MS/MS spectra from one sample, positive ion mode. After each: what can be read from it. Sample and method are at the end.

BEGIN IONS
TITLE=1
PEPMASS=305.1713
94.040 7
107.053 8
109.031 13
120.068 7
121.064 6 C8H9O+
122.036 19
135.050 6
137.060 100 C8H9O2+
139.067 6
144.026 6
149.068 6
151.039 7 C8H7O3+
153.066 6
170.067 10
190.071 8
197.064 7
213.060 6
213.089 6
229.073 6
234.050 6
239.004 6
239.065 7
240.155 7
242.081 6
255.113 6
258.134 6
263.046 6
286.277 6
END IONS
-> Ion formula probably C18H25O4+. A better scan would help confirm this. It comes off at 2.1 min.

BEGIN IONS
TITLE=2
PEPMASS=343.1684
105.033 65 C7H5O+
106.037 9
107.086 8 C8H11+
110.036 7
138.019 7 C6H4NO3+
139.053 8 C11H7+
139.093 9
154.051 8
163.075 100 C10H11O2+
164.080 16
165.084 13 C5H13N2O4+
177.114 9
179.067 8
181.055 9
185.083 22
199.062 8
200.129 9
201.022 8
201.115 7
213.081 9
221.114 9 C13H17O3+
223.081 8
253.084 8 C16H13O3+
279.159 8
283.190 8
297.140 7
307.166 8
327.204 21
END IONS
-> Ion formula probably C19H23N2O4+. A better scan would help confirm this. It comes off at 2.2 min.

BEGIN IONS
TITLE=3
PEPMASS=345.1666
105.033 39 C7H5O+
106.038 9
163.076 100 C10H11O2+
164.079 17
181.055 7
185.167 5
186.084 4
187.046 5
210.153 5
211.078 5
213.158 4
227.163 6
326.211 4
END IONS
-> Ion formula probably C20H25O5+. It comes off at 2.6 min.
Chance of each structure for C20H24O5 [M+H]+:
- 1-[1-(phenoxymethoxy)propan-2-yloxy]propan-2-yl benzoate, CC(COCOc1ccccc1)OCC(C)OC(=O)c1ccccc1 29%
- CCC1(OCC(C)OC(=O)c2ccccc2)C=CC=CC1(C)C(=O)O 5%
- CCOC(=O)C1(C)C=CC=CC1OCC(C)OC(=O)c1ccccc1 3%
- not listed 63%

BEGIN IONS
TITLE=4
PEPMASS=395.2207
116.981 27
129.057 33
143.108 21
163.113 22 C11H15O+
165.097 22
185.117 27
205.085 28
209.097 22 C15H13O+
211.085 24 C13H11N2O+
211.167 22
212.991 24
226.097 23 C13H12N3O+
233.077 46 C9H9N6O2+
233.114 24 C10H13N6O+
234.092 26 C16H12NO+
239.093 23 C13H11N4O+
240.090 22
254.145 33
265.043 22
288.160 26
302.217 24
304.138 23
314.133 28
344.194 23
349.073 22
351.965 23
370.011 22
393.185 100
END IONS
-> Ion formula probably C21H27N6O2+. A better scan would help confirm this. It comes off at 3.1 min.

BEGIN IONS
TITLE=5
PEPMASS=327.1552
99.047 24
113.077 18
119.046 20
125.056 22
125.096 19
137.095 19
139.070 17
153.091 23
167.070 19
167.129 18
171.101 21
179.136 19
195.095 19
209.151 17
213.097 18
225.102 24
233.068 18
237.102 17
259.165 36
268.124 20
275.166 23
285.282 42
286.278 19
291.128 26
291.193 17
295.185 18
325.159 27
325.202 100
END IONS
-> Ion formula probably C20H23O4+. A better scan would help confirm this. It comes off at 3.2 min.

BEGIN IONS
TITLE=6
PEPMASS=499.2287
95.009 6 C3H4NaO2+
124.084 5
131.086 5 C10H11+
151.082 6
155.109 5
159.120 6
177.116 7
193.051 5
193.115 7
199.152 5
207.060 5 C9H12NaO4+
259.086 11
261.111 100
262.115 18
263.121 9
334.098 6
363.211 5
403.223 6 C25H32NaO3+
439.220 6
461.246 5
461.297 5
463.310 14
465.263 5
483.291 7
491.240 6
496.265 8
497.197 6
497.232 9
END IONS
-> Ion formula probably C26H36NaO8+. A better scan would help confirm this. It comes off at 4.1 min.

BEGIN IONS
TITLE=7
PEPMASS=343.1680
104.989 5
105.033 41 C7H5O+
106.040 7
107.036 5
119.083 7 C9H11+
121.103 5
145.029 5 C9H5O2+
149.061 4 C9H9O2+
163.076 100 C10H11O2+
164.078 11
165.087 5 C5H13N2O4+
167.106 5 C10H15O2+
203.139 7
203.956 5
215.120 5
226.109 5
233.186 4
235.146 5 C18H19+
235.182 5
245.069 6 C16H9N2O+
268.199 5
291.192 6
293.208 5
299.059 4
309.204 4
310.216 4
324.236 6
329.217 5
END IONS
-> Ion formula probably C19H23N2O4+. A better scan would help confirm this. It comes off at 4.4 min.

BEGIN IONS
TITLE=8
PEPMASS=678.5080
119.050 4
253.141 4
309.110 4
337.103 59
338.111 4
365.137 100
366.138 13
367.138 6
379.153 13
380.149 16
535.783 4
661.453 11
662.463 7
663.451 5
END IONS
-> Ion formula probably C36H73NO8P+. A better scan would help confirm this. It comes off at 6.4 min.

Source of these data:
Source: Homo sapiens
Acquired on: maXis
Material: skin swab
Project: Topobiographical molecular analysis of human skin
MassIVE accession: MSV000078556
